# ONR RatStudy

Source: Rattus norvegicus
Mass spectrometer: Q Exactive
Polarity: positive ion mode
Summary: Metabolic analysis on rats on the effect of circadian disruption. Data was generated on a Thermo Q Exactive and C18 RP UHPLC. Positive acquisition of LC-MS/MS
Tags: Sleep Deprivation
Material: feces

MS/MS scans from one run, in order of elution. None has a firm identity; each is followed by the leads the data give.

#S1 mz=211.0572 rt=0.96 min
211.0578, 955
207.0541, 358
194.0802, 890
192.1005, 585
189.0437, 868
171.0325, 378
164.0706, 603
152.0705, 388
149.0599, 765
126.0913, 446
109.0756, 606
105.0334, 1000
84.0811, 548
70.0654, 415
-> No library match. Formula: undetermined.

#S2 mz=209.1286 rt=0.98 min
209.1287, 1000 [C11H17N2O2+ (precursor)]
192.1017, 633 [C11H14NO2+ (loss of NH3)]
191.1182, 348 [C11H15N2O+ (loss of H2O)]
184.9695, 402
164.1066, 215 [C10H14NO+ (loss of CH3NO)]
164.0707, 487 [C9H10NO2+ (loss of C2H7N)]
149.1073, 215 [C9H13N2+ (loss of C2H4O2)]
149.0597, 427 [C9H9O2+ (loss of C2H8N2)]
126.1025, 127
122.0602, 156 [C7H8NO+ (loss of C4H9NO)]
109.0761, 304 [C6H9N2+]
86.0966, 167 [C5H12N+]
84.9598, 241
84.0808, 180 [C5H10N+]
-> Tentative composition C11H17N2O2+. This scan alone may not settle the call. Estimated probability 0.89.

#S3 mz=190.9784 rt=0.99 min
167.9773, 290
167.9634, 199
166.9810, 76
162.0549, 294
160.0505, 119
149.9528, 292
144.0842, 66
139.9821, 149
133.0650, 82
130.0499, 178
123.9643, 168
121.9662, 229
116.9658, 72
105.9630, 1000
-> Probably not a sample metabolite as such: calcium adduct ion, CaC3H7N2O3S+. Estimated probability 0.57.

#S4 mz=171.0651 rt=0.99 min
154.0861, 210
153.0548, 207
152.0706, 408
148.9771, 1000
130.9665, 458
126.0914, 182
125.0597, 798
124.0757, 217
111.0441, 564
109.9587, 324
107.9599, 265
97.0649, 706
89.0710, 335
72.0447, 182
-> Likely formula C8H10O4 ([M+H]+, ion C8H11O4+). Some main peaks are unassigned, so the spectrum may be mixed.

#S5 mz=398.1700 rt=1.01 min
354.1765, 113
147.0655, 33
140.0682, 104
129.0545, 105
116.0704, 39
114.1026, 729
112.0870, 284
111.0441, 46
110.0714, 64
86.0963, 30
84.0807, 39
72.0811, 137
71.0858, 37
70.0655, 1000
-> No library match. Ranked ion formulas (unconfirmed): C21H24N3O5+ (score 0.33, explains 81%). By mass alone: 72.0811 C4H10N+, 70.0655 C4H8N+.

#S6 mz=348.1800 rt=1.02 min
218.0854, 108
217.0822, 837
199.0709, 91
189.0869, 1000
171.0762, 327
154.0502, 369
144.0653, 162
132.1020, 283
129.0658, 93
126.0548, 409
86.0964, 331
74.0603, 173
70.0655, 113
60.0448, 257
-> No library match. Formula: undetermined. By mass alone: 171.0762 C7H11N2O3+, 154.0502 C7H8NO3+, 144.0653 C6H10NO3+, 132.1020 C6H14NO2+, 129.0658 C5H9N2O2+, 86.0964 C5H12N+, 74.0603 C3H8NO+, 70.0655 C4H8N+, 60.0448 C2H6NO+.

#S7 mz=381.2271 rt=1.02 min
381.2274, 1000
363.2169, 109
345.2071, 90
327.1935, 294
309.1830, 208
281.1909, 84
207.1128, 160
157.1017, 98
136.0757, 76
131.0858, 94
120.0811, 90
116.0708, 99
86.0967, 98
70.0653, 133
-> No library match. Ranked ion formulas (unconfirmed): C22H29N4O2+ (score 0.44, explains 96%). Neutral losses: H2O to 363.2169, 2 H2O to 345.2071. By mass alone: 157.1017 C12H13+, 131.0858 C10H11+, 120.0811 C8H10N+, 116.0708 C5H10NO2+, 86.0967 C5H12N+, 70.0653 C4H8N+.

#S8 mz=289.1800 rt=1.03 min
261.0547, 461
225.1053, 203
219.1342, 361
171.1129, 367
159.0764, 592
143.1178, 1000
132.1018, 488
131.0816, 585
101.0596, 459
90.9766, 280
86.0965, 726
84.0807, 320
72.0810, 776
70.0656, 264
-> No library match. Formula: undetermined. By mass alone: 86.0965 C5H12N+, 84.0807 C5H10N+, 72.0810 C4H10N+, 70.0656 C4H8N+.
